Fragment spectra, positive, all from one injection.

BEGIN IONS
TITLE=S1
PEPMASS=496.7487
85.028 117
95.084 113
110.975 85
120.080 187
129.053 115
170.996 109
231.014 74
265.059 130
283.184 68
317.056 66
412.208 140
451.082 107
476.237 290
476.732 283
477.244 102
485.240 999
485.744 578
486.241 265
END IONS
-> Small ions: 85.028 C4H5O2+. Retention 3.8 min.

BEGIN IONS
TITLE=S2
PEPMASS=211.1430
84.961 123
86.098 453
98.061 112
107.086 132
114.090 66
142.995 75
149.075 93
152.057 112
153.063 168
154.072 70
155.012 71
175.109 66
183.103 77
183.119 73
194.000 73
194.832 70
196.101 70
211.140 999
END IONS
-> Small ions: 107.086 C8H11+, 98.061 C5H8NO+. Retention 3.8 min.

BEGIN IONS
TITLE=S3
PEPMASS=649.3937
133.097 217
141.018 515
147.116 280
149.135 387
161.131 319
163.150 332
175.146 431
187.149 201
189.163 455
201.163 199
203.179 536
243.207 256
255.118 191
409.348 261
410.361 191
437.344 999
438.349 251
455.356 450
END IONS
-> Tentative composition C36H57O10+. Retention 3.8 min.

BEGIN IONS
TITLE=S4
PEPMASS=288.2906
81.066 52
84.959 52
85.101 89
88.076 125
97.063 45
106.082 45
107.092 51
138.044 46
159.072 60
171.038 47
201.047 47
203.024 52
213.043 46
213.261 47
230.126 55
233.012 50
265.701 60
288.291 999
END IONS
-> Ion formula C17H38NO2+; adduct and structure open. Retention 3.8 min.

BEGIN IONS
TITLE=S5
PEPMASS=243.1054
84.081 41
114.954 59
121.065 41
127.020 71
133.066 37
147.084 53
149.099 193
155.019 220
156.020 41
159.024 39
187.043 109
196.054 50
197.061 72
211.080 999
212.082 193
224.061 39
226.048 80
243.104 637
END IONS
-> Neutral losses: CH4O to 211.080, C4H8 to 187.043. Candidate ion formulas, none certain: C12H19O3S+ (score 0.21, explains 44%). Retention 3.7 min.

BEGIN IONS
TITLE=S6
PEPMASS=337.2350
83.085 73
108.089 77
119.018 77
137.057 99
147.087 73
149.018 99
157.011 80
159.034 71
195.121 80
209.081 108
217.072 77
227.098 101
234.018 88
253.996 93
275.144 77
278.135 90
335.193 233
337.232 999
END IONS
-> Small ions: 83.085 C6H11+. Retention 4.1 min.

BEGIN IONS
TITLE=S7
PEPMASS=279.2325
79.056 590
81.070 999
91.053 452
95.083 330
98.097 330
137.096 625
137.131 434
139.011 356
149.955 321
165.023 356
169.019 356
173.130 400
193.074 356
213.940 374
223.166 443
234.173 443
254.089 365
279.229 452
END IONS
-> Neutral losses: C2H7N to 234.173. Small ions: 81.070 C6H9+. Retention 4.2 min.

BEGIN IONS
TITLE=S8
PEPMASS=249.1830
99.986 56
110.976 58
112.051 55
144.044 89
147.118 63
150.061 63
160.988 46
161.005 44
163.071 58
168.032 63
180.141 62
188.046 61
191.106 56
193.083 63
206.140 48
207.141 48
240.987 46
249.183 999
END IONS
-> Unassigned. Retention 4.2 min.

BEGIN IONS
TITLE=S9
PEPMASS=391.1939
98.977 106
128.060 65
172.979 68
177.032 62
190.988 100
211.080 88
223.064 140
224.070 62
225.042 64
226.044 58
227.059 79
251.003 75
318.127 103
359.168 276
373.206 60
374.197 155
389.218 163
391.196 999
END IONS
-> Neutral losses: CH4O to 359.168. Retention 4.1 min.

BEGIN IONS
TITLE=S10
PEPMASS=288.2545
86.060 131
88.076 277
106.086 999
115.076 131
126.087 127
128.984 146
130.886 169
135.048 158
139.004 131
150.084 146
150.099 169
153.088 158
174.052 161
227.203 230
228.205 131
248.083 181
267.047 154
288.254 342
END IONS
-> Tentatively Lauryl diethanolamide, CCCCCCCCCCCC(=O)N(CCO)CCO or a related isomer (C16H33NO3, [M+H]+). Some main peaks are unassigned, so the spectrum may be mixed. Retention 4.2 min.

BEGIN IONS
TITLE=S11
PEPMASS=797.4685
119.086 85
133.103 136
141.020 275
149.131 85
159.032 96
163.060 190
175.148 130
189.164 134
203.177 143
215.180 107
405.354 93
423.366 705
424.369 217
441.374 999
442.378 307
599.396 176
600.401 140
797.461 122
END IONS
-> Tentatively Soyasaponin III, CC1(C)CC(O)C2(C)CCC3(C)C(=CCC4C5(C)CCC(OC6OC(C(=O)O)C(O)C(O)C6OC6OC(CO)C(O)C(O)C6O)C(C)(CO)C5CCC43C)C2C1 or a related isomer (C42H68O14, [M+H]+). Estimated probability 0.65. Retention 3.8 min.
Candidates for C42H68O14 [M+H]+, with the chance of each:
Soyasaponin III, CC1(C)CC(O)C2(C)CCC3(C)C(=CCC4C5(C)CCC(OC6OC(C(=O)O)C(O)C(O)C6OC6OC(CO)C(O)C(O)C6O)C(C)(CO)C5CCC43C)C2C1: 0.65
CC1(C)CC2C3=CCC4C5(C)CCC(OC6OC(C(=O)O)C(O)C(O)C6OC6OC(CO)C(O)C(O)C6O)C(C)(CO)C5CCC4(C)C3(C)CCC2(C)CC1O: 0.07
none of these: 0.28
Fragment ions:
797.461: C42H69O14+ (precursor)
600.401: C36H56O7+•
599.396: C36H55O7+
441.374: C30H49O2+
423.366: C30H47O+
405.354: C30H45+
215.180: C16H23+
189.164: C14H21+
175.148: C13H19+
163.060: C6H11O5+
119.086: C9H11+

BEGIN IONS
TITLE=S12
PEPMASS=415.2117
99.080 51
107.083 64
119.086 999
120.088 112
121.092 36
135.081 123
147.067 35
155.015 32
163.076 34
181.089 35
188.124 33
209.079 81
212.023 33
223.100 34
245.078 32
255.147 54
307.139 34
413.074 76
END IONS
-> C24H31O6+; most likely C24H30O6 as [M+H]+. No structure assigned. Estimated probability 0.83. Retention 4.2 min.
Fragment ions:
135.081: C9H11O+
119.086: C9H11+
99.080: C6H11O+

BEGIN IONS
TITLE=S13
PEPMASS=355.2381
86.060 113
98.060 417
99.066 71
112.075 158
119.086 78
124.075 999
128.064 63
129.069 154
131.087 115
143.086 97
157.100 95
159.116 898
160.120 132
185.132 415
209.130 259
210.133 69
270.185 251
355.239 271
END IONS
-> Tentative composition C22H31N2O2+. Estimated probability 0.77. Retention 3.6 min.
Fragment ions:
355.239: C22H31N2O2+ (precursor)
270.185: C18H24NO+ loss of C4H7NO
209.130: C11H17N2O2+
185.132: C14H17+
159.116: C12H15+
143.086: C11H11+
129.069: C10H9+
124.075: C7H10NO+
119.086: C9H11+
98.060: C5H8NO+
86.060: C4H8NO+

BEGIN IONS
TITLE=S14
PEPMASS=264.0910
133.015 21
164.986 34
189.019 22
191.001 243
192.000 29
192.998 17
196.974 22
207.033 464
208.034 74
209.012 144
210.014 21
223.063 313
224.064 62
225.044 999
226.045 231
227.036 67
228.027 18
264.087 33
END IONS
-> Likely siloxane background ion. Estimated probability 0.95. Retention 3.9 min.

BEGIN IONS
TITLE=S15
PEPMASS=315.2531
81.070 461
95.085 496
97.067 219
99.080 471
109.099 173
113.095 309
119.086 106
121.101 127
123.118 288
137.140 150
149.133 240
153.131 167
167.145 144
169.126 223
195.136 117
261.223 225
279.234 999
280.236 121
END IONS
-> C18H35O4+; most likely C18H34O4 as [M+H]+. No structure assigned. Retention 4.2 min.

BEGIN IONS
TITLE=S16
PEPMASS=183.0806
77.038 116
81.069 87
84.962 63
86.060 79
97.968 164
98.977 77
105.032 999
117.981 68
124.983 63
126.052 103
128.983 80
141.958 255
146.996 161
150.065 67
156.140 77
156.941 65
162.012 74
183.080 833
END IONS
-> Tentative composition C13H11O+. Retention 4.1 min.

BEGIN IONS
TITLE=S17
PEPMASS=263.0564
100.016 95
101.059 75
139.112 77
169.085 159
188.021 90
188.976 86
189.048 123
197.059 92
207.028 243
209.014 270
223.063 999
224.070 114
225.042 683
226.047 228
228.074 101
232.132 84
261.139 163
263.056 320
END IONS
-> Likely siloxane background ion. A better scan would help confirm this. Estimated probability 0.93. Retention 4.1 min.

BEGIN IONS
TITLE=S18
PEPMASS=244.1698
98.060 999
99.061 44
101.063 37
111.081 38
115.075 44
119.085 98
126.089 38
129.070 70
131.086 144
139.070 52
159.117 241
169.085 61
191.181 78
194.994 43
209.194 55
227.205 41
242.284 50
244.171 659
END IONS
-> C16H22NO+; most likely C16H21NO as [M+H]+. No structure assigned. Estimated probability 0.82. Retention 4.0 min.
Candidates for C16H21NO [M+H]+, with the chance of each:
CC(C)c1ccc(C=CC(=O)C=CN(C)C)cc1: 0.09
1-[2-(3-methylphenyl)azepan-1-yl]prop-2-en-1-one, C=CC(=O)N1CCCCCC1c1cccc(C)c1: 0.03
none of these: 0.88
Fragment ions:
244.171: C16H22NO+ (precursor)
159.117: C12H15+ loss of C4H7NO
131.086: C10H11+
129.070: C10H9+
119.085: C9H11+
98.060: C5H8NO+

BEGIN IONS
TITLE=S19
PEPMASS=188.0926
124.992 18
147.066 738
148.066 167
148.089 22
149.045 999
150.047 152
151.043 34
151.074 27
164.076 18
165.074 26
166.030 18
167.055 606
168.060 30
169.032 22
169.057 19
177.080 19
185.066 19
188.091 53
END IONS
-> Likely siloxane background ion. Estimated probability 0.95. Retention 3.8 min.

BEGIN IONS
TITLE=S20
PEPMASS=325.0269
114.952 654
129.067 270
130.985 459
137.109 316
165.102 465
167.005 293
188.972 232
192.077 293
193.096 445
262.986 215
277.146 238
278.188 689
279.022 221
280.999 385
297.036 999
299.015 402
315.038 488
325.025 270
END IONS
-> Neutral losses: CH2O2 to 279.022. Retention 3.7 min.

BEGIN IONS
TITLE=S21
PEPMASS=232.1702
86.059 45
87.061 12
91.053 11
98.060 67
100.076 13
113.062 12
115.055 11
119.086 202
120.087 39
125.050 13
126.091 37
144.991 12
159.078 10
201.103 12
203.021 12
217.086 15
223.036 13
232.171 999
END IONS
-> C15H22NO+; most likely C15H21NO as [M+H]+. No structure assigned. Estimated probability 0.72. Retention 3.9 min.
Fragment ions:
232.171: C15H22NO+ (precursor)
126.091: C7H12NO+
119.086: C9H11+
115.055: C9H7+
100.076: C5H10NO+
98.060: C5H8NO+
86.059: C4H8NO+

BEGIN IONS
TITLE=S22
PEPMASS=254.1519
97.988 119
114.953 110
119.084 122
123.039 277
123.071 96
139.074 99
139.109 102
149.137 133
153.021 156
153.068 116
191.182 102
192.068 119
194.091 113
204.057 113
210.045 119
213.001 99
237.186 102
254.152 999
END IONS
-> Ion formula C15H21NNaO+; adduct and structure open. Another ion of the same compound would help confirm this. Retention 3.9 min.

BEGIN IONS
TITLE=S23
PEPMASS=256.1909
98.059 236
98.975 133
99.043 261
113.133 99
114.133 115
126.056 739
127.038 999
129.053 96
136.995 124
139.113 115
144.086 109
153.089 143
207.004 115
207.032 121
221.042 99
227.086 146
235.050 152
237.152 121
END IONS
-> Tentative composition C14H26NO3+. Retention 4.1 min.

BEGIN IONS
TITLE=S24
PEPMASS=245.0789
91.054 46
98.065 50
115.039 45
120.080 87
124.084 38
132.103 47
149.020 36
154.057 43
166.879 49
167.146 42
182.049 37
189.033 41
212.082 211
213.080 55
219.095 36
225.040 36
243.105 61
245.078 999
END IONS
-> Small ions: 115.039 C5H7O3+, 91.054 C7H7+. Possible markers: 91.054 (benzyl or tropylium). Retention 3.7 min.

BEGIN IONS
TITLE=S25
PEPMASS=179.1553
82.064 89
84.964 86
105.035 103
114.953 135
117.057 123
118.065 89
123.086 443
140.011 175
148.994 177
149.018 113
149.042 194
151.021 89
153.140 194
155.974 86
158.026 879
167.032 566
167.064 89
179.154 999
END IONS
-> Tentative composition C11H19N2+. A better scan would help confirm this. Some main peaks are unassigned, so the spectrum may be mixed. Retention 3.8 min.

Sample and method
Organism or sample type: Eggerthella lenta
Mass spectrometer: maXis
Study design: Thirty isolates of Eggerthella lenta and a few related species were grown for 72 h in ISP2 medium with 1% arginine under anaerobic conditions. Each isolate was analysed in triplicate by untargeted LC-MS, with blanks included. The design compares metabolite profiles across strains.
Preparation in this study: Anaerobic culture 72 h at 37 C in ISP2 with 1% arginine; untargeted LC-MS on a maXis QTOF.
This injection: setting: anaerobic, 37 C; strain: 1160AFAAUCSF; method: maXis; medium: ISP2 with 1% arginine; time: 72 h
Title: UCSF E lenta cultures of 30 isolates
Tags: culture
